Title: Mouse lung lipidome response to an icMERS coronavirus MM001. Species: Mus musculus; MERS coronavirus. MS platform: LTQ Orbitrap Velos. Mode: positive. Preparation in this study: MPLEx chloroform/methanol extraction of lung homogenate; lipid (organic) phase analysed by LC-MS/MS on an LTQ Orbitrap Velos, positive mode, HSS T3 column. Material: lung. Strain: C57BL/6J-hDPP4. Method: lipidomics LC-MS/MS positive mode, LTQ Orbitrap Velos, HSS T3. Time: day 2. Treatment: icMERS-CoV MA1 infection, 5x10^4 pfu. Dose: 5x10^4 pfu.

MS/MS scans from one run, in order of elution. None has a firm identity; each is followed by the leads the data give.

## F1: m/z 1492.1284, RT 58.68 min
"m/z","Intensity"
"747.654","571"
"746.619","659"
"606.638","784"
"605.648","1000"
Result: Best ion formula, uncertain: C82H161N2O16P2+. Another ion of the same compound would help confirm this. Some main peaks are unassigned, so the spectrum may be mixed.

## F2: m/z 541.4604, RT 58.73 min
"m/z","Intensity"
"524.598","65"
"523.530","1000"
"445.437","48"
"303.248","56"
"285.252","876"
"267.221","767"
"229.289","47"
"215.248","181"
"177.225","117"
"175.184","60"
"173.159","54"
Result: The ion is C36H61O3+. A better scan would help confirm this.

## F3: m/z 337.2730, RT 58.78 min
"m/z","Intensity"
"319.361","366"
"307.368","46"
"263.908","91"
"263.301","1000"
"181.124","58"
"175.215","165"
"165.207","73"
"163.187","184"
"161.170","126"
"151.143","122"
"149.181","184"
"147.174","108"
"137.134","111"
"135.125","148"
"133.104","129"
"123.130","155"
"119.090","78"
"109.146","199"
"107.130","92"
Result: Best ion formula, uncertain: C21H37O3+. May be an in-source fragment. Some main peaks are unassigned, so the spectrum may be mixed.

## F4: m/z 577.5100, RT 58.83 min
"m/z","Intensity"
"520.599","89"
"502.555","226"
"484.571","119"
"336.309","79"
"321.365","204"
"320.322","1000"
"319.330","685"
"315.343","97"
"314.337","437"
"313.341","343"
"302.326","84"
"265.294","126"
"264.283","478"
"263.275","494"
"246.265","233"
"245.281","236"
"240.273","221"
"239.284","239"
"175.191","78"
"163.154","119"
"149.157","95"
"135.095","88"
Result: Low-mass fragments fit 163.154 C6H19N4O+.

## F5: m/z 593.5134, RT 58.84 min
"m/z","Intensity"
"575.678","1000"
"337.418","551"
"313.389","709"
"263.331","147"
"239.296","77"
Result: The ion is C37H69O5+. A better scan would help confirm this. Some main peaks are unassigned, so the spectrum may be mixed.

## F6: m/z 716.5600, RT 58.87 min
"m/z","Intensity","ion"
"698.639","189",""
"575.613","67",""
"378.339","1000","C24H44NO2+"
"364.350","359",""
"353.397","97",""
"339.396","237","C24H51+"
Result: Likely formula C40H78NO7P ([M+H]+, ion C40H79NO7P+). Class: Glycerophospholipids. A better scan would help confirm this. Estimated probability 0.93.

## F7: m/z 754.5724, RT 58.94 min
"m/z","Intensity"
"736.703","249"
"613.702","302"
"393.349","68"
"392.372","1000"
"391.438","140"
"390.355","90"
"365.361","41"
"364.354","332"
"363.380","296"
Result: The ion is C43H81NO7P+. A better scan would help confirm this. Some main peaks are unassigned, so the spectrum may be mixed.

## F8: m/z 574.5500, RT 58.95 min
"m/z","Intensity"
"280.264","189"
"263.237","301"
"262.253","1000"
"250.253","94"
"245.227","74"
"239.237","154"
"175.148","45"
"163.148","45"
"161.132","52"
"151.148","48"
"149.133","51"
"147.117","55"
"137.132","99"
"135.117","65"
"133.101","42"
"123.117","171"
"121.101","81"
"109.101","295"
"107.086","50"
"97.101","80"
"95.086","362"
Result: Low-mass fragments fit 149.133 C11H17+, 147.117 C11H15+, 137.132 C10H17+, 135.117 C10H15+, 123.117 C9H15+, 121.101 C9H13+, 109.101 C8H13+, 107.086 C8H11+, 97.101 C7H13+, 95.086 C7H11+.

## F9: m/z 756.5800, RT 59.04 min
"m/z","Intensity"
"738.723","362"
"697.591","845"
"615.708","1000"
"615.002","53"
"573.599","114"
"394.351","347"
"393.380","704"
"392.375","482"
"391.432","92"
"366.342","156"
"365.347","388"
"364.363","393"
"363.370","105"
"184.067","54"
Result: Best ion formula, uncertain: C43H81NO7P+. What was isolated is the M+2 isotope of that ion.

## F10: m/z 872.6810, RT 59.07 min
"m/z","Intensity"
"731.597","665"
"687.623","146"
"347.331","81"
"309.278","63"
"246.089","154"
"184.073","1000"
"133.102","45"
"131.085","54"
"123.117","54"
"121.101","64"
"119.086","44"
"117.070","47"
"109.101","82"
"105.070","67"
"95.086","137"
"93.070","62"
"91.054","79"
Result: Low-mass fragments fit 123.117 C9H15+, 121.101 C9H13+, 109.101 C8H13+, 105.070 C8H9+, 95.086 C7H11+, 93.070 C7H9+, 91.054 C7H7+.

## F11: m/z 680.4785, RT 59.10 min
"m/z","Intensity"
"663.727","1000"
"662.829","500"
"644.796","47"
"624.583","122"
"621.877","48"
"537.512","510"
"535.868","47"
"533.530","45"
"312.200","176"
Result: The ion is C42H67NO4P+. Another ion of the same compound would help confirm this. Some main peaks are unassigned, so the spectrum may be mixed.

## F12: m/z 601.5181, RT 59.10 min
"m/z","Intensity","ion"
"601.519","1000","C39H69O4+ precursor"
"545.493","141","C36H65O3+"
"527.482","96","C36H63O2+"
"265.271","120",""
"264.269","157",""
"263.238","139","C18H31O+"
"262.253","120",""
"245.226","54","C18H29+"
"163.148","53","C12H19+"
"151.148","38","C11H19+"
"149.132","72","C11H17+"
"147.117","38","C11H15+"
"137.132","71","C10H17+"
"135.117","117","C10H15+"
"123.117","107","C9H15+"
"121.101","126","C9H13+"
"111.117","40","C8H15+"
"109.101","202","C8H13+"
"107.086","60","C8H11+"
"97.101","90","C7H13+"
"95.086","275","C7H11+"
"93.070","57","C7H9+"
Result: Likely formula C39H70O5 ([M+H-H2O]+, ion C39H69O4+). Estimated probability 0.83.

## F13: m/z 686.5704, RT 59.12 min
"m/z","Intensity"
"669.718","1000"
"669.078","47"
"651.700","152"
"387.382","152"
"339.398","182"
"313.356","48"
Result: The ion is C43H76NO5+. A better scan would help confirm this. Some main peaks are unassigned, so the spectrum may be mixed.

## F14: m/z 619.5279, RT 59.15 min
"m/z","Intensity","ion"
"619.529","1000","C39H71O5+ precursor"
"601.519","470","C39H69O4+"
"545.493","739","C36H65O3+"
"527.482","670","C36H63O2+"
"509.471","108","C36H61O+"
"337.273","91","C21H37O3+"
"263.237","110","C18H31O+"
"175.148","87","C13H19+"
"163.148","99","C12H19+"
"161.133","119","C12H17+"
"149.133","137","C11H17+"
"147.117","117","C11H15+"
"137.132","120","C10H17+"
"135.117","195","C10H15+"
"133.101","135","C10H13+"
"123.117","226","C9H15+"
"121.101","215","C9H13+"
"111.117","154","C8H15+"
"109.101","333","C8H13+"
"107.086","92","C8H11+"
"97.101","281","C7H13+"
"95.086","421","C7H11+"
Result: Likely formula C39H70O5 ([M+H]+, ion C39H71O5+). Estimated probability 0.85.

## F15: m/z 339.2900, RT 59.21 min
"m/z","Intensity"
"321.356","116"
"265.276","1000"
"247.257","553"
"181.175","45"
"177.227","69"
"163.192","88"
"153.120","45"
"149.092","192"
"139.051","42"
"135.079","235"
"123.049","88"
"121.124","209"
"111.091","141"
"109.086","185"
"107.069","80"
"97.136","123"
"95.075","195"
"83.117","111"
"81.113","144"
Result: The ion is C21H39O3+. A better scan would help confirm this.

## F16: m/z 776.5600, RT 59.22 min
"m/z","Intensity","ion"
"758.746","180",""
"733.659","274",""
"635.696","114",""
"392.364","1000",""
"390.405","81","C25H53NNa+"
"385.385","313","C28H49+"
"184.089","409",""
Result: Probably PE O-38:4, C43H80NO7P, as [M+Na]+. Another ion of the same compound would help confirm this. Estimated probability 0.70.

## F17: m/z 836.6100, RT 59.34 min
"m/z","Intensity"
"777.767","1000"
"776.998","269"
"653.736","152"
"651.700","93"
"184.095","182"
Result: Best ion formula, uncertain: C48H85NO8P+. What was isolated is the M+2 isotope of that ion.

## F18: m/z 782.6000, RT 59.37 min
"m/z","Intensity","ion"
"599.499","42","C39H67O4+"
"419.343","103",""
"418.340","127",""
"417.336","61","C27H45O3+"
"184.073","1000","C5H15NO4P+"
Result: Best ion formula, uncertain: C45H85NO7P+. Estimated probability 0.85.

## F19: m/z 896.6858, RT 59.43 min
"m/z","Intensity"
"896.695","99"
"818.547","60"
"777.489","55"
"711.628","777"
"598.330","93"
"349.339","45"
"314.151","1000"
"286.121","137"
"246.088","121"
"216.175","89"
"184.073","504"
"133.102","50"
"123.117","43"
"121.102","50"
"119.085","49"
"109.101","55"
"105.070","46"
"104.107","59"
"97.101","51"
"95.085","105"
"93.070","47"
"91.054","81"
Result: Low-mass fragments fit 133.102 C10H13+, 109.101 C8H13+, 104.107 C5H14NO+, 97.101 C7H13+, 91.054 C7H7+.

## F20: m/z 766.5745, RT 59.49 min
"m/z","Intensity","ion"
"748.710","152",""
"625.730","89",""
"406.418","1000",""
"361.381","208","C26H49+"
"184.138","43",""
Result: Probably PC 36:3, C44H82NO8P, as [M+H-H2O]+. Estimated probability 0.72.

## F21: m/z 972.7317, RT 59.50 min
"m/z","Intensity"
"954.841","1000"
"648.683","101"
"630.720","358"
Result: The ion is C54H102NO13+. A better scan would help confirm this. Some main peaks are unassigned, so the spectrum may be mixed.

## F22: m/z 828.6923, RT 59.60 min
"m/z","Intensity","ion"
"645.613","41",""
"309.279","102","C20H37O2+"
"282.280","93","C18H36NO+"
"246.088","64",""
"198.089","47",""
"186.078","68",""
"185.077","135",""
"184.073","1000","C5H15NO4P+"
"164.009","68",""
"125.000","48","C2H6O4P+"
"120.965","75",""
Result: Best ion formula, uncertain: C47H95N3O6P+. Estimated probability 0.58.
